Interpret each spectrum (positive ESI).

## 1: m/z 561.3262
small (0-15%): 160.0936	116.0694	136.0770 [C8H10NO+]	206.1176 [C12H16NO2+]	234.1076 [C8H16N3O5+]	179.1168	485.7312	178.0738 [C9H10N2O2+•]	199.1806 [C11H23N2O+]	440.1866	146.0996	193.1068	391.1658 | medium (15-50%): 333.1823 [C18H25N2O4+]	559.3427	86.0994 | large (50-100%): 192.1031 [C11H14NO2+]	305.1866 [C17H25N2O3+]
Call: C29H45N4O7+; most likely C29H44N4O7 as [M+H]+. No structure assigned. A better scan would help confirm this. Retention time: 4.0 min.

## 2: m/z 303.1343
small (0-15%): 225.1038 [C14H13N2O+ (C2H6O3 lost)]	182.0875	193.0752 [C13H9N2+]	286.1270	181.0764 [C12H9N2+]	206.0815 [C11H12NO3+ (C5H7NO lost)]	86.0967 [C5H12N+]	188.0713 [C11H10NO2+]	130.0702	144.0774	224.0905 [C11H14NO4+ (C5H5N lost)]	198.0965	237.1104	239.1204 | medium (15-50%): 285.1230 [C16H17N2O3+ (H2O lost)]	207.0905 [C14H11N2+ (C2H8O4 lost)]	196.0973 | large (50-100%): 195.0925 [C13H11N2+]
Call: [M+H]+ of C16H18N2O4; best candidate, uncertain: Aspergillspin B, OCC(O)C(O)CC(O)c1nccc2c1[nH]c1ccccc12. Likely class: Harmala alkaloids. Retention time: 2.4 min.
Ranked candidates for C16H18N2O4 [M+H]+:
  Aspergillspin B, OCC(O)C(O)CC(O)c1nccc2c1[nH]c1ccccc12 56%
  not listed 44%

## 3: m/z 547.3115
small (0-15%): 116.0699 [C5H10NO2+]	132.0811 [C9H10N+]	292.1770 [C13H26NO6+]	334.1833	112.0875 [C5H10N3+]	207.1140 [C11H15N2O2+]	120.0780	159.0875 [C5H11N4O2+]	110.0706 [C5H8N3+]	122.0966 [C8H12N+]	291.1243	231.1201	263.1359 [C9H19N4O5+] | medium (15-50%): 291.1693 [C16H23N2O3+]	179.0885	319.1635	178.1228 [C11H16NO+] | large (50-100%): 178.0869 [C10H12NO2+]
Call: C28H43N4O7+; most likely C28H42N4O7 as [M+H]+. No structure assigned. A better scan would help confirm this. Retention time: 3.9 min.

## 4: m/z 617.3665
medium (15-50%): 502.2587	214.1570	337.2238	355.2321	455.9826	521.2733	477.9914	264.1415	475.9913	503.2568 [C28H33N5O4+•] | large (50-100%): 263.1399 [C14H19N2O3+]	148.0039	540.0041	395.2555	197.1255 [C5H17N4O4+]	242.1507 [C11H20N3O3+]	520.2681	484.2479
Call: C31H49N6O7+; most likely C31H48N6O7 as [M+H]+. No structure assigned. A better scan would help confirm this. Retention time: 4.1 min.

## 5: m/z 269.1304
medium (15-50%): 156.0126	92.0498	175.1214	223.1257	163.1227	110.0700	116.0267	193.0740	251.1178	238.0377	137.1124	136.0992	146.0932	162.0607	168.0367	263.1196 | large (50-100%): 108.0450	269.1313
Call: Mass differences fit CH2O2 to 223.1257. Low-mass fragments fit 92.0498 C6H6N+. Formula: undetermined. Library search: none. Retention time: 2.6 min.

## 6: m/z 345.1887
small (0-15%): 274.1717	147.0818 [C10H11O+]	226.1424	343.1721	144.0771	112.0401	288.0729	300.1307	94.0679	112.9953	325.2280	186.1147	320.3563	243.0756	103.0534 [C8H7+]	245.0788 | large (50-100%): 273.1680 [C12H26NaO5+ (C3H4O2 lost)]	345.1867 [C15H30NaO7+ (precursor)]
Call: C15H30NaO7+; most likely C15H30O7 as [M+Na]+. No structure assigned. A better scan would help confirm this. Retention time: 3.8 min.
Ranked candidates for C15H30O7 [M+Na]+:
  CC(O)COC(C)COC(C)COC(C)COCCC(=O)O 20%
  CC(O)COC(C)COC(C)COC(C)COC(C)C(=O)O (in silico) 11%
  CCCCOCCOCCOCCOCCOCCC(=O)O 6%
  not listed 63%

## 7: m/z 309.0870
small (0-15%): 180.0784	217.0755 [C15H9N2+ (C2H4O4 lost)]	233.0701 [C15H9N2O+ (C2H4O3 lost)]	236.0912	234.0786	166.0634	281.0930 [C16H13N2O3+ (CO lost)]	208.0778	247.0823	195.0536	236.0635	245.0743 | medium (15-50%): 206.0849 [C14H10N2+•]	264.0841	205.0773 [C14H9N2+]	235.0857 [C15H11N2O+ (C2H2O3 lost)]	207.0904 | large (50-100%): 263.0815 [C16H11N2O2+ (CH2O2 lost)]
Call: [M+H]+ of C17H12N2O4, probably Flazin, O=C(O)c1cc2c([nH]c3ccccc32)c(-c2ccc(CO)o2)n1. Retention time: 4.1 min.
Ranked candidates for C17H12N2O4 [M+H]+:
  Flazin, O=C(O)c1cc2c([nH]c3ccccc32)c(-c2ccc(CO)o2)n1 78%
  not listed 22%

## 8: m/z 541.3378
small (0-15%): 362.2429 [C20H32N3O3+]	393.2882	155.1220	378.2511 [C21H34N2O4+•]	206.1188 [C12H16NO2+]	110.0707 [C5H8N3+]	277.1931 [C16H25N2O2+]	360.2261 [C20H30N3O3+]	247.1446 [C14H19N2O2+]	249.1269 [C18H17O+] | medium (15-50%): 377.2524	112.1131 [C7H14N+]	248.1292 [C14H18NO3+]	192.0772	129.1392 [C7H17N2+]	151.0772 | large (50-100%): 191.0710 [C11H11O3+]	541.3364 [C30H45N4O5+ (precursor)]
Call: C30H45N4O5+; most likely C30H44N4O5 as [M+H]+. No structure assigned. Retention time: 2.9 min.

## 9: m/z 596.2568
small (0-15%): 120.0832 [C5H14NS+]	470.2600	295.2055 [C21H27O+]	593.3359 | medium (15-50%): 319.2415 [C24H31+]	345.1768 [C13H29O10+]	208.0626 [C7H14NO4S+]	463.2704	126.0242	344.1710	199.1482 [C15H19+]	338.2541	187.1433	343.1685	478.2555 [C26H38O8+•]	107.0873 | large (50-100%): 462.2649	337.2517 [C24H33O+]
Call: C26H46NO10S2+; most likely C26H45NO10S2 as [M+H]+. No structure assigned. Retention time: 4.2 min.
Ranked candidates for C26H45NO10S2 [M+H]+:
  3-Sulfocholyltaurine, CC(CCC(=O)NCCS(=O)(=O)O)C1CCC2C3C(O)CC4CC(OS(=O)(=O)O)CCC4(C)C3CC(O)C12C 45%
  CC(CCC(=O)NCCS(=O)(=O)O)C1CCC2C3C(OS(=O)(=O)O)CC4CC(O)CCC4(C)C3CC(O)C12C 6%
  CC(CCC(=O)NCCS(=O)(=O)O)C1CCC2C3C(O)CC4CC(O)CCC4(C)C3CC(OS(=O)(=O)O)C12C (in silico) 3%
  not listed 46%

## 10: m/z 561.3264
small (0-15%): 116.0682	263.1379 [C14H19N2O3+]	307.1765	229.1524	306.1971 [C20H24N3+]	235.1510	429.0633	369.1904	336.1707	364.1645	162.0940	323.0841	204.1462	133.9002 | medium (15-50%): 305.1855 [C17H25N2O3+]	193.1069	333.1760 [C13H25N4O6+] | large (50-100%): 192.1016 [C11H14NO2+]
Call: C29H45N4O7+; most likely C29H44N4O7 as [M+H]+. No structure assigned. A better scan would help confirm this. Retention time: 4.1 min.

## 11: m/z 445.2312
small (0-15%): 112.0763 [C6H10NO+]	244.1305	179.0697 [C10H11O3+]	194.0765	267.1084 | medium (15-50%): 267.1684	137.0606 [C8H9O2+]	140.0703 [C7H10NO2+]	253.1548 [C13H21N2O3+]	185.0946	395.8072	86.0959 [C5H12N+]	251.1472	236.1421 [C17H18N+]	120.0796	209.1208 [C15H15N+•]	235.1462 [C13H19N2O2+] | large (50-100%): 250.1438 [C14H20NO3+]
Call: C24H33N2O6+; most likely C24H32N2O6 as [M+H]+. No structure assigned. A better scan would help confirm this. Retention time: 3.7 min.
Ranked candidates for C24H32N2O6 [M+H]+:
  JBIR-94, COc1cc(CCC(=O)NCCCCNC(=O)CCc2ccc(O)c(OC)c2)ccc1O 29%
  not listed 71%

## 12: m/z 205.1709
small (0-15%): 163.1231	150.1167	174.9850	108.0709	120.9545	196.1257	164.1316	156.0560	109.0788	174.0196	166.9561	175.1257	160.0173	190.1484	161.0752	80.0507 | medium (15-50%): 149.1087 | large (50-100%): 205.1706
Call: Best ion formula, uncertain: C13H21N2+. A better scan would help confirm this. Retention time: 2.7 min.

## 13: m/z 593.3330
small (0-15%): 337.2519 [C24H33O+]	335.2110 [C22H27N2O+]	591.3199	209.1341 [C16H17+]	319.2420 [C24H31+]	591.3484	227.1469	277.1908 [C16H25N2O2+]	271.1450 [C16H19N2O2+]	478.2650 | medium (15-50%): 593.3321 [C33H45N4O6+ (precursor)]	468.2463	345.1756	462.2675	470.2616	469.2546 [C26H35N3O5+•] | large (50-100%): 344.1724 [C19H24N2O4+•]	343.1660 [C19H23N2O4+]
Call: C33H45N4O6+; most likely C33H44N4O6 as [M+H]+. No structure assigned. Retention time: 4.2 min.
Ranked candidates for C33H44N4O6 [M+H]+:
  CCC1=C(C)C(=O)NC1CC1=NC(=Cc2[nH]c(CC3NC(=O)C(CC)C3C)c(C)c2CCC(=O)O)C(CCC(=O)O)=C1C (in silico) 12%
  CCC=C(C)C(Cc1[nH]c(C=C2N=C(CC3NC(=O)C(C)=C3CC)C(C)=C2CCC(=O)O)c(CCC(=O)O)c1C)NC=O 4%
  not listed 84%

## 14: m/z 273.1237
small (0-15%): 98.9855	130.0861 [C6H12NO2+]	130.0634	184.0032	234.9536	126.0146	156.0267	202.0620 | medium (15-50%): 147.9844	201.0604	134.0612 [C8H8NO+]	273.1238 [C15H17N2O3+ (precursor)]	165.9946	144.0435 [C9H6NO+]	186.0307 [C11H6O3+•]	173.0594 [C11H9O2+]	163.0557 [C13H7+] | large (50-100%): 162.0556 [C9H8NO2+]
Call: C15H17N2O3+; most likely C15H16N2O3 as [M+H]+. No structure assigned. Retention time: 3.4 min.

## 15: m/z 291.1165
small (0-15%): 102.0548 [C4H8NO2+]	107.0488 [C7H7O+]	171.1008	218.0986 [C13H16NS+ (C2H3NO2 lost)]	155.0739 [C11H9N+•]	189.0975	239.1551	289.1518	109.0491	87.0301 | medium (15-50%): 146.0585	169.0905	168.0798 [C12H10N+]	156.0838 [C8H14NS+]	188.0729 [C8H14NO2S+]	130.0647 [C9H8N+] | large (50-100%): 144.0816 [C10H10N+]	170.0961 [C12H12N+]
Call: Best ion formula, uncertain: C15H19N2O2S+. Retention time: 3.2 min.
Ranked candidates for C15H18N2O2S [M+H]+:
  CC(=O)SCCC1c2[nH]c3ccccc3c2CCN1O 39%
  CCOC(=O)C1=C(C)NC(SC)=NC1c1ccccc1 3%
  not listed 58%

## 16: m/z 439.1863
small (0-15%): 294.2170	110.0713	215.1409 [C10H19N2O3+]	148.0476	257.0617	207.1244 [C9H19O5+] | medium (15-50%): 323.0905 [C19H15O5+]	422.1566	206.1173 [C12H16NO2+]	204.1006	277.1920	291.0644 [C18H11O4+]	439.1910 [C24H27N2O6+ (precursor)]	265.1063 [C14H17O5+]	274.1913 | large (50-100%): 201.0548 [C12H9O3+]	256.0589	147.0450 [C9H7O2+]
Call: Best ion formula, uncertain: C24H27N2O6+. Retention time: 3.3 min.

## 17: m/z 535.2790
small (0-15%): 264.1394	220.1320	129.1046	155.0800	274.1469	294.1623 | medium (15-50%): 116.0704 [C5H10NO2+]	225.1596 [C12H21N2O2+]	273.1436 [C12H21N2O5+]	130.0880	253.1530	246.1537	281.1460 [C9H21N4O6+]	171.0723 | large (50-100%): 120.0810 [C8H10N+]	245.1495 [C11H21N2O4+]	263.1379 [C14H19N2O3+]	132.0657 [C5H10NO3+]
Call: Best ion formula, uncertain: C26H39N4O8+. A better scan would help confirm this. Retention time: 3.5 min.

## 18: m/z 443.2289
small (0-15%): 384.1866	253.0848	187.1467	295.0921	237.1191 [C7H17N4O5+]	303.1368 | medium (15-50%): 114.1021 [C5H12N3+]	267.1023 [C17H15O3+]	285.1146	131.1289 [C5H15N4+]	215.1392 [C10H19N2O3+]	260.1293 [C15H18NO3+]	86.0972 [C5H12N+]	408.1905 [C23H26N3O4+ (H2O + NH3 lost)]	426.2051 [C23H28N3O5+ (NH3 lost)]	129.1024 [C6H13N2O+] | large (50-100%): 443.2265 [C23H31N4O5+ (precursor)]	225.0912 [C15H13O2+]
Call: Best ion formula, uncertain: C23H31N4O5+. Retention time: 3.4 min.

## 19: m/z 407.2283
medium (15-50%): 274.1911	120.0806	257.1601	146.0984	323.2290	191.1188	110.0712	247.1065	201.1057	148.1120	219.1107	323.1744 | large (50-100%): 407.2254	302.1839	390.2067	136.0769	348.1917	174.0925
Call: Low-mass fragments fit 148.1120 C10H14N+, 136.0769 C8H10NO+, 120.0806 C8H10N+. Formula: undetermined. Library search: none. Retention time: 2.7 min.

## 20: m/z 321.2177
small (0-15%): 120.0826	162.0582	151.1321	93.0591	106.0698	177.0529	255.1029	106.0352	220.1350 [C13H18NO2+]	142.0925	235.0856	273.1993	130.0625 | medium (15-50%): 84.0803 [C5H10N+]	130.0867 [C6H12NO2+]	110.0702 | large (50-100%): 150.1286 [C10H16N+]	321.2176 [C18H29N2O3+ (precursor)]
Call: C18H29N2O3+; most likely C18H28N2O3 as [M+H]+. No structure assigned. Retention time: 3.0 min.

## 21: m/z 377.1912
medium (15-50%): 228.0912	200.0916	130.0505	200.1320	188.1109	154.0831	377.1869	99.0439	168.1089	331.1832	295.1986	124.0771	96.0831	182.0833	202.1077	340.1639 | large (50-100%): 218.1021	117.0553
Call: Low-mass fragments fit 130.0505 C5H8NO3+, 124.0771 C7H10NO+, 117.0553 C5H9O3+. Formula: undetermined. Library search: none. Retention time: 2.3 min.

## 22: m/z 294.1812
small (0-15%): 182.0996	164.0892	139.0496 [C6H7N2O2+]	134.0963 [C9H12N+]	135.0905	223.0792	107.0467	216.0512	166.0701	108.0145	179.0395	236.9211	268.0763	292.1849	154.0807	188.0794 | large (50-100%): 163.0870 [C9H11N2O+]	181.0979 [C9H13N2O2+]
Call: C15H24N3O3+; most likely C15H23N3O3 as [M+H]+. No structure assigned. A better scan would help confirm this. Retention time: 3.1 min.

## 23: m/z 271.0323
small (0-15%): 163.1227	157.0154	109.0472	175.1209	251.1129	93.0539	223.1267	96.0434	198.0899	144.0802	202.0579	195.0950 | medium (15-50%): 269.1286	209.1092	116.0281 [C3H6N3S+] | large (50-100%): 108.0451 [C6H6NO+]	156.0116 [C6H6NO2S+ from *S(=O)(=O)c1ccc(N)cc1]	92.0501 [C6H6N+ from *c1ccc(N)cc1]
Call: [M+H]+ of C9H10N4O2S2, probably sulfamethizole, Cc1nnc(NS(=O)(=O)c2ccc(N)cc2)s1. Likely class: Benzene and substituted derivatives. Retention time: 2.7 min.
Ranked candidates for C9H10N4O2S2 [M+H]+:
  sulfamethizole, Cc1nnc(NS(=O)(=O)c2ccc(N)cc2)s1 89%
  not listed 11%

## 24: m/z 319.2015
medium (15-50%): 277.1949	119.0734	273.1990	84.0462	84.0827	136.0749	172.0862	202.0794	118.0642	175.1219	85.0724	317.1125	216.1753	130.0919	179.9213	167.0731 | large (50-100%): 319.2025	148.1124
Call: C18H27N2O3+; most likely C18H26N2O3 as [M+H]+. No structure assigned. Retention time: 2.5 min.

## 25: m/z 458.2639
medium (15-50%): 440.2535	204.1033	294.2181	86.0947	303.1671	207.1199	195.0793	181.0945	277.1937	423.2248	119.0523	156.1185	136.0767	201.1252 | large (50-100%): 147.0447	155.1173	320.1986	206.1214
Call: Mass differences fit H2O to 440.2535. Low-mass fragments fit 136.0767 C8H10NO+. Formula: undetermined. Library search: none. Retention time: 2.7 min.

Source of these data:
Sample origin: Mus musculus
Mass spectrometer: maXis
Study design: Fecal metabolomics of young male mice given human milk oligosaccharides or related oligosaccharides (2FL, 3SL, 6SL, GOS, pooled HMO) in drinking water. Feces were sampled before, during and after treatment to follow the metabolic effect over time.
Sample: material: feces; treatment stage: Pre-treatment; time: d0 pre treatment; treatment: drinking water only (control); method: C18 reverse phase, positive ESI LC-MS/MS
MassIVE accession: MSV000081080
